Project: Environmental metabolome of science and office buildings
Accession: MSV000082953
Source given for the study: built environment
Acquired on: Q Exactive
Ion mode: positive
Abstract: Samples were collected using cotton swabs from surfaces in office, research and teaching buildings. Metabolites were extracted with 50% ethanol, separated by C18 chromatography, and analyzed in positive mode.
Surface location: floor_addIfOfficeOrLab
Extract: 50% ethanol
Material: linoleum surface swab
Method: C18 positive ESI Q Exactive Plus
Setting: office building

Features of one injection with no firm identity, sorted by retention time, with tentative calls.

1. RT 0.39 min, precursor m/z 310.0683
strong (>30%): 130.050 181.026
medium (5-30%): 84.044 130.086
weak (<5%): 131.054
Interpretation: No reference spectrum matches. Tentative formulas, best first: C10H17NO8P+ (86% of fragment height); C15H13NNaO5+ (83% of fragment height). Assuming C10H17NO8P+: main product ions: 181.026 C5H10O5P+, 130.086 C6H12NO2+, 130.050 C5H8NO3+, 84.044 C4H6NO+. Mass differences fit C5H7NO3 to 181.026.

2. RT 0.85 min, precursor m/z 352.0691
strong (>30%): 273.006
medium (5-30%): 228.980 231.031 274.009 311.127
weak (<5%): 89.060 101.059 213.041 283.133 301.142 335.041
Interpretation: Tentatively 3-[2-(2-hydroxyethoxy)ethoxycarbonyl]-5-sulfobenzoic acid, O=C(O)c1cc(C(=O)OCCOCCO)cc(S(=O)(=O)O)c1 or a related isomer (C12H14O9S, [M+NH4]+). (p = 0.50).
Peak assignments: 101.059 = C5H9O2+ | 273.006 = C10H9O7S+ loss of C2H9NO2
Candidates for C12H14O9S [M+NH4]+, with the chance of each: 0.24 3,5-bis(2-hydroxyethoxycarbonyl)benzenesulfonic acid, O=C(OCCO)c1cc(C(=O)OCCO)cc(S(=O)(=O)O)c1 | 0.22 3-[2-(2-hydroxyethoxy)ethoxycarbonyl]-5-sulfobenzoic acid, O=C(O)c1cc(C(=O)OCCOCCO)cc(S(=O)(=O)O)c1 | 0.54 none of these

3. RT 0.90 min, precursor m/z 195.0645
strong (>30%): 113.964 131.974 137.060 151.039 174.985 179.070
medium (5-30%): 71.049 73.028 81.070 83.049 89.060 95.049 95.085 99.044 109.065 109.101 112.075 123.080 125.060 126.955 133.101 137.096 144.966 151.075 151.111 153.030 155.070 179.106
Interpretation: Tentative composition C10H11O4+. Another ion of the same compound would help confirm this.

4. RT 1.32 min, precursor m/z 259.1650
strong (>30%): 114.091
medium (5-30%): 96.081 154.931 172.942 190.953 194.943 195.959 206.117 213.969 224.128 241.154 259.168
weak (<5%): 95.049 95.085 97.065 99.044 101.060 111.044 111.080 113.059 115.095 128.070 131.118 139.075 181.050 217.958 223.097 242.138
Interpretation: Ion C12H23N2O4+, likely [M+H]+ of C12H22N2O4; structure open. (p = 0.86).
Peak assignments: 95.049 = C6H7O+ | 96.081 = C6H10N+ | 99.044 = C5H7O2+ | 111.044 = C6H7O2+ | 113.059 = C6H9O2+ | 114.091 = C6H12NO+ | 128.070 = C6H10NO2+ | 131.118 = C6H15N2O+ | 206.117 = C12H16NO2+ loss of 2 H2O + NH3 | 224.128 = C12H18NO3+ loss of H2O + NH3 | 241.154 = C12H21N2O3+ loss of H2O | 259.168 = C12H23N2O4+ precursor

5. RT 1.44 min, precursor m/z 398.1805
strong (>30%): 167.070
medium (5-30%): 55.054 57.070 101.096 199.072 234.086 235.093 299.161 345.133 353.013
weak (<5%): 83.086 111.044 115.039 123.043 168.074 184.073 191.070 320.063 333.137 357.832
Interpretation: Ion C19H28NO8+, likely [M+NH4]+ of C19H24O8; structure open. (p = 0.83).
Peak assignments: 55.054 = C4H7+ | 57.070 = C4H9+ | 101.096 = C6H13O+ | 167.070 = C9H11O3+ | 345.133 = C19H21O6+ loss of 2 H2O + NH3
Candidates for C19H24O8 [M+NH4]+, with the chance of each: 0.15 1,2-bis(4-hydroxy-3,5-dimethoxyphenyl)propane-1,3-diol, COc1cc(C(O)C(CO)c2cc(OC)c(O)c(OC)c2)cc(OC)c1O | 0.04 COc1cc(CO)ccc1OC(CO)C(O)c1cc(OC)c(O)c(OC)c1 | 0.81 none of these

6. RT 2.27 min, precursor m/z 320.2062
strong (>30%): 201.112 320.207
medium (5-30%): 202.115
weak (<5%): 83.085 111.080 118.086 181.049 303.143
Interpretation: Composition C15H30NO6+; not identified further. Class: Carboxylic acids and derivatives. This scan alone may not settle the call. (p = 0.97).
Peak assignments: 83.085 = C6H11+ | 201.112 = C10H17O4+ | 320.207 = C15H30NO6+ precursor

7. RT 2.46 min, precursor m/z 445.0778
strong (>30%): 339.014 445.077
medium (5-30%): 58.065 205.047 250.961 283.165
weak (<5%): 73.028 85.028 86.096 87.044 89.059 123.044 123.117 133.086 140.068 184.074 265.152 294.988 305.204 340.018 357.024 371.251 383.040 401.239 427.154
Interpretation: Tentatively O=C(OCCOCCO)c1cc(C(=O)OCCOCCO)cc(S(=O)(=O)O)c1 (C16H22O11S, [M+Na]+). Another ion of the same compound would help confirm this. (p = 0.63).
Peak assignments: 87.044 = C4H7O2+ | 89.059 = C4H9O2+ | 123.117 = C9H15+ | 205.047 = C9H10NaO4+ | 294.988 = C10H8NaO7S+ | 339.014 = C12H12NaO8S+ | 445.077 = C16H22NaO11S+ precursor

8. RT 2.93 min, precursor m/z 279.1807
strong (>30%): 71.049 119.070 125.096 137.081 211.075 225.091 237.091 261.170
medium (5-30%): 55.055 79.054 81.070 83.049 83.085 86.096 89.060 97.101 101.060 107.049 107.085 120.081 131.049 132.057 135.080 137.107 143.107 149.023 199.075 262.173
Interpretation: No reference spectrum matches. No formula scored well. Mass differences fit H2O to 261.170. Low-mass fragments fit 143.107 C8H15O2+, 137.107 C8H13N2+, 137.081 C5H13O4+, 120.081 C8H10N+, 119.070 C5H11O3+, 101.060 C5H9O2+, 97.101 C7H13+, 89.060 C4H9O2+, 86.096 C5H12N+, 83.085 C6H11+, 79.054 C6H7+, 71.049 C4H7O+, 55.055 C4H7+. Commonly read as 120.081 (phenylalanine immonium), 86.096 (leucine or isoleucine immonium), though other structures fit.

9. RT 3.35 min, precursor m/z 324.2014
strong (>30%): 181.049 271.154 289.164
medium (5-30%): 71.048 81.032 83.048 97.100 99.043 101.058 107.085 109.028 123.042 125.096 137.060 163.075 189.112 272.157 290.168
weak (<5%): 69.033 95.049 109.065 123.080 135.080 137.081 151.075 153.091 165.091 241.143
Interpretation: Tentative composition C14H30NO7+. (p = 0.83).
Peak assignments: 69.033 = C4H5O+ | 71.048 = C4H7O+ | 95.049 = C6H7O+ | 107.085 = C8H11+ | 109.028 = C6H5O2+ | 109.065 = C7H9O+ | 125.096 = C8H13O+ | 135.080 = C9H11O+ | 137.060 = C8H9O2+ | 137.081 = C5H13O4+ | 151.075 = C9H11O2+ | 153.091 = C9H13O2+ | 163.075 = C10H11O2+ | 165.091 = C10H13O2+ | 189.112 = C9H17O4+ | 241.143 = C13H21O4+ loss of CH9NO3 | 271.154 = C14H23O5+ loss of 2 H2O + NH3 | 289.164 = C14H25O6+ loss of H2O + NH3

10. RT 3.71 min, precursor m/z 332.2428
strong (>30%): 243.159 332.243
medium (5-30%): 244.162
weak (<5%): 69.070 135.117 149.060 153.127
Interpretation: Ion C17H34NO5+, likely [M]+ of C17H34NO5; structure open. (p = 0.74).
Peak assignments: 135.117 = C10H15+ | 243.159 = C13H23O4+ loss of C4H11NO | 332.243 = C17H34NO5+ precursor
Candidates for C17H34NO5 [M]+, with the chance of each: 0.16 C[N+](C)(CCO)CCOC(=O)CCCCCCCCCC(=O)O (in silico) | 0.84 none of these

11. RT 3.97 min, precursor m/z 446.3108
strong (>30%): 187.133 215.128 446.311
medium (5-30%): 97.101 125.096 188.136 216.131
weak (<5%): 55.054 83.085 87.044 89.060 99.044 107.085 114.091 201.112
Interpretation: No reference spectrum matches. Tentative formulas, best first: C23H44NO7+ (89% of fragment height). Assuming C23H44NO7+: fragments: 215.128 C11H19O4+, 187.133 C10H19O3+, 125.096 C8H13O+, 97.101 C7H13+.

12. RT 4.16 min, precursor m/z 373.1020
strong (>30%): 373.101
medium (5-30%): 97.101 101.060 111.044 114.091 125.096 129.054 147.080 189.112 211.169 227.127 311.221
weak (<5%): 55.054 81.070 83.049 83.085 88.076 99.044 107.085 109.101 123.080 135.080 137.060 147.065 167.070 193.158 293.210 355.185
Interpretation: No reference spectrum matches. Tentative formulas, best first: C18H17N2O7+ (78% of fragment height). Low-mass fragments fit 137.060 C8H9O2+, 135.080 C9H11O+, 129.054 C6H9O3+, 125.096 C8H13O+, 123.080 C8H11O+, 114.091 C6H12NO+, 111.044 C6H7O2+, 109.101 C8H13+, 107.085 C8H11+, 101.060 C5H9O2+, 99.044 C5H7O2+, 97.101 C7H13+, 88.076 C4H10NO+, 83.085 C6H11+, 83.049 C5H7O+, 81.070 C6H9+, 55.054 C4H7+.

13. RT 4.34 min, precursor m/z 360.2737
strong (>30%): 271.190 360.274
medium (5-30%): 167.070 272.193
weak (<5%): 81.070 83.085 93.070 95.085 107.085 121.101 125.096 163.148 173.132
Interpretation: Tentative composition C19H38NO5+. This spectrum alone may not be enough to confirm it. (p = 0.59).
Peak assignments: 167.070 = C9H11O3+ | 271.190 = C15H27O4+ loss of C4H11NO | 360.274 = C19H38NO5+ precursor

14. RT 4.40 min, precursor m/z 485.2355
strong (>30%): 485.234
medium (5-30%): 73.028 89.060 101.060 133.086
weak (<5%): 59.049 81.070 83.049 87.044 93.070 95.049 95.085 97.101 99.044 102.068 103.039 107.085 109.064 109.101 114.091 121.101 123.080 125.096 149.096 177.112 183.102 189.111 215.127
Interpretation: Tentative composition C22H38NaO10+. Another ion of the same compound would help confirm this. (p = 0.80).
Peak assignments: 59.049 = C3H7O+ | 73.028 = C3H5O2+ | 81.070 = C6H9+ | 83.049 = C5H7O+ | 87.044 = C4H7O2+ | 89.060 = C4H9O2+ | 93.070 = C7H9+ | 95.049 = C6H7O+ | 95.085 = C7H11+ | 97.101 = C7H13+ | 99.044 = C5H7O2+ | 101.060 = C5H9O2+ | 103.039 = C4H7O3+ | 107.085 = C8H11+ | 109.064 = C7H9O+ | 109.101 = C8H13+ | 121.101 = C9H13+ | 123.080 = C8H11O+ | 125.096 = C8H13O+ | 133.086 = C6H13O3+ | 149.096 = C10H13O+ | 177.112 = C8H17O4+ | 183.102 = C10H15O3+ | 189.111 = C9H17O4+ | 215.127 = C11H19O4+ | 485.234 = C22H38NaO10+ precursor

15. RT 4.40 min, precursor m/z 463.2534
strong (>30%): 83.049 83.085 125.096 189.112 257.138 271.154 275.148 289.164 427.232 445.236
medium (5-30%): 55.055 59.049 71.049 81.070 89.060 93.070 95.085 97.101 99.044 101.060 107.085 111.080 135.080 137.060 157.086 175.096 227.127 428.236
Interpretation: Tentative composition C22H39O10+. (p = 0.81).
Peak assignments: 55.055 = C4H7+ | 59.049 = C3H7O+ | 71.049 = C4H7O+ | 81.070 = C6H9+ | 83.049 = C5H7O+ | 83.085 = C6H11+ | 89.060 = C4H9O2+ | 93.070 = C7H9+ | 95.085 = C7H11+ | 97.101 = C7H13+ | 99.044 = C5H7O2+ | 101.060 = C5H9O2+ | 107.085 = C8H11+ | 111.080 = C7H11O+ | 125.096 = C8H13O+ | 135.080 = C9H11O+ | 137.060 = C8H9O2+ | 157.086 = C8H13O3+ | 175.096 = C8H15O4+ | 189.112 = C9H17O4+ | 227.127 = C12H19O4+ | 257.138 = C13H21O5+ | 271.154 = C14H23O5+ | 275.148 = C13H23O6+ | 289.164 = C14H25O6+ | 427.232 = C22H35O8+ loss of 2 H2O

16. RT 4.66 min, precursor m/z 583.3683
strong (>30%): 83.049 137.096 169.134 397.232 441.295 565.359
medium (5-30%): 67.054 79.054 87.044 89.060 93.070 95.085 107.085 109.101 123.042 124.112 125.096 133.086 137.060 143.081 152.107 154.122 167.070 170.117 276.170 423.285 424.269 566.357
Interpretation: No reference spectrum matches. Tentative formulas, best first: C29H51N4O8+ (95% of fragment height). Low-mass fragments fit 170.117 C9H16NO2+, 169.134 C9H17N2O+, 154.122 C9H16NO+, 152.107 C9H14NO+, 143.081 C6H11N2O2+, 137.096 C9H13O+, 137.060 C8H9O2+, 133.086 C6H13O3+, 125.096 C8H13O+, 124.112 C8H14N+, 109.101 C8H13+, 107.085 C8H11+, 95.085 C7H11+, 93.070 C7H9+, 89.060 C4H9O2+, 87.044 C4H7O2+, 83.049 C5H7O+, 79.054 C6H7+, 67.054 C5H7+. Commonly read as 133.086 (polyethylene glycol unit), 89.060 (polyethylene glycol unit), though other structures fit.

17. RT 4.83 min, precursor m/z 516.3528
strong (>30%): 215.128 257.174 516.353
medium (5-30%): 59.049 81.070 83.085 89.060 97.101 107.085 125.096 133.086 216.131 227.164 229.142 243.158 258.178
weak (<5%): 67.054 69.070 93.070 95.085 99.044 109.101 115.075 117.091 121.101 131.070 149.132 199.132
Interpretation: Tentative composition C27H50NO8+. (p = 0.77).
Peak assignments: 59.049 = C3H7O+ | 81.070 = C6H9+ | 83.085 = C6H11+ | 93.070 = C7H9+ | 95.085 = C7H11+ | 97.101 = C7H13+ | 99.044 = C5H7O2+ | 107.085 = C8H11+ | 117.091 = C6H13O2+ | 125.096 = C8H13O+ | 131.070 = C6H11O3+ | 149.132 = C11H17+ | 215.128 = C11H19O4+ | 227.164 = C13H23O3+ | 229.142 = C12H21O4+ | 243.158 = C13H23O4+ | 257.174 = C14H25O4+ | 516.353 = C27H50NO8+ precursor

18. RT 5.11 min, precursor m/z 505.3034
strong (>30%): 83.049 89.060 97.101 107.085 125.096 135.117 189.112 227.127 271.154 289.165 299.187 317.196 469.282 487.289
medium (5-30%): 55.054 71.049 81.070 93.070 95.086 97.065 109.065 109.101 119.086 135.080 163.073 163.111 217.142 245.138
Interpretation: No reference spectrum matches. No formula scored well. Mass differences fit 2 H2O to 469.282. Low-mass fragments fit 163.111 C11H15O+, 135.117 C10H15+, 135.080 C9H11O+, 125.096 C8H13O+, 119.086 C9H11+, 109.101 C8H13+, 109.065 C7H9O+, 107.085 C8H11+, 97.101 C7H13+, 97.065 C6H9O+, 95.086 C7H11+, 93.070 C7H9+, 89.060 C4H9O2+, 83.049 C5H7O+, 81.070 C6H9+, 71.049 C4H7O+, 55.054 C4H7+. Commonly read as 89.060 (polyethylene glycol unit), though other structures fit.

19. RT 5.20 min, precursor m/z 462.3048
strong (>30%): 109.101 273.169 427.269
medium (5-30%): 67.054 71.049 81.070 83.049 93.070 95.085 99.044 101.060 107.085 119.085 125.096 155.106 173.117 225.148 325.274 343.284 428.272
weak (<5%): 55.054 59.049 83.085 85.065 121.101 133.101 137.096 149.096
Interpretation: Tentative composition C23H44NO8+. Another ion of the same compound would help confirm this. (p = 0.58).
Peak assignments: 55.054 = C4H7+ | 59.049 = C3H7O+ | 67.054 = C5H7+ | 71.049 = C4H7O+ | 81.070 = C6H9+ | 83.049 = C5H7O+ | 83.085 = C6H11+ | 85.065 = C5H9O+ | 93.070 = C7H9+ | 95.085 = C7H11+ | 99.044 = C5H7O2+ | 101.060 = C5H9O2+ | 107.085 = C8H11+ | 109.101 = C8H13+ | 119.085 = C9H11+ | 121.101 = C9H13+ | 125.096 = C8H13O+ | 133.101 = C10H13+ | 137.096 = C9H13O+ | 149.096 = C10H13O+ | 155.106 = C9H15O2+ | 173.117 = C9H17O3+ | 225.148 = C13H21O3+ | 273.169 = C14H25O5+ | 325.274 = C20H37O3+ | 343.284 = C20H39O4+ | 427.269 = C23H39O7+ loss of H2O + NH3
